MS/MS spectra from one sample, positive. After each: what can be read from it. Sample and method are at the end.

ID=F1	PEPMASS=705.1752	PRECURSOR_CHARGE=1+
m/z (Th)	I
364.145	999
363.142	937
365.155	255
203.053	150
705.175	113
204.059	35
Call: Candidate ion formulas, none certain: C23H37N4O19S+ (score 0.75, explains 100%); C29H34N2NaO17+ (score 0.24, explains 94%). The first would be C23H36N4O19S as [M+H]+. Retention time: 2.3 min.

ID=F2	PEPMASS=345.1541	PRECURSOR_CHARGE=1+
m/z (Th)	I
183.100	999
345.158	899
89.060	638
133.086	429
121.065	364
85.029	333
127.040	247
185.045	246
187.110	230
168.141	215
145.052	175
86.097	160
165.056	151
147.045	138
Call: Small ions: 133.086 C6H13O3+, 121.065 C8H9O+, 89.060 C4H9O2+. Retention time: 1.8 min.

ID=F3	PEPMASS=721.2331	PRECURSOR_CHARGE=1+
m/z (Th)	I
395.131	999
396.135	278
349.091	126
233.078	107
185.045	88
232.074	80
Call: Likely formula C32H42O17 ([M+Na]+, ion C32H42NaO17+). Retention time: 1.7 min.

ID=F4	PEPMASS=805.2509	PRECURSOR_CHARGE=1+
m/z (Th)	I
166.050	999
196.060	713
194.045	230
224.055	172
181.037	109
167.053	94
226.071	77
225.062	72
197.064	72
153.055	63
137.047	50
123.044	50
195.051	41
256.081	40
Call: Small ions: 153.055 C8H9O3+, 123.044 C7H7O2+. Retention time: 2.4 min.

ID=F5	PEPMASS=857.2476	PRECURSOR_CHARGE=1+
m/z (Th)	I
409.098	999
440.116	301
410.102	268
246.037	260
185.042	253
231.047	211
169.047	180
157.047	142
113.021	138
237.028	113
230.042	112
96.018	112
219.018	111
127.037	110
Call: Best ion formula, uncertain: C34H46N2NaO22+. Retention time: 2.4 min.
Chance of each structure for C17H23NO11 [2M+Na]+: HDM2BOA-glucoside, COc1ccc2c(c1OC)OC(OC1OC(CO)C(O)C(O)C1O)C(=O)N2OC, p=0.30; not listed, p=0.70

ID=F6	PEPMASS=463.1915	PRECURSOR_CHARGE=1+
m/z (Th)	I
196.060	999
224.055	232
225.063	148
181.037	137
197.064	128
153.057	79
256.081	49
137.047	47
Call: Likely formula C19H27NO11 ([M+NH4]+, ion C19H31N2O11+). Retention time: 2.4 min.

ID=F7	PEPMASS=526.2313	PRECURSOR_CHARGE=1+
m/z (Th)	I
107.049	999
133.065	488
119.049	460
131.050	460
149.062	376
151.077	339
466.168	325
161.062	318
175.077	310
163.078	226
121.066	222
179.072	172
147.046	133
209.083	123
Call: Best ion formula, uncertain: C29H33N3NaO5+. Another ion of the same compound would help confirm this. Retention time: 2.2 min.

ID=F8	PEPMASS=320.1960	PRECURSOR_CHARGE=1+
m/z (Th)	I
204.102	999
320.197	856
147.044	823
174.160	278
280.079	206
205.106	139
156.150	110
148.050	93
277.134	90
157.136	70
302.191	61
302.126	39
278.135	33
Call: Candidate ion formulas, none certain: C17H26N3O3+ (score 0.45, explains 48%). Small ions: 174.160 C8H20N3O+, 156.150 C8H18N3+. Retention time: 1.6 min.

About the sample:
Sample origin: Zea mays
Instrument: Q-Exactive
Preparation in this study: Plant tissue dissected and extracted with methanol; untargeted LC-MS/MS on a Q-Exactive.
Extract: methanol
Treatment: untreated control
Material: corn plant tissue
Project: Corn-Bacillus Interaction V
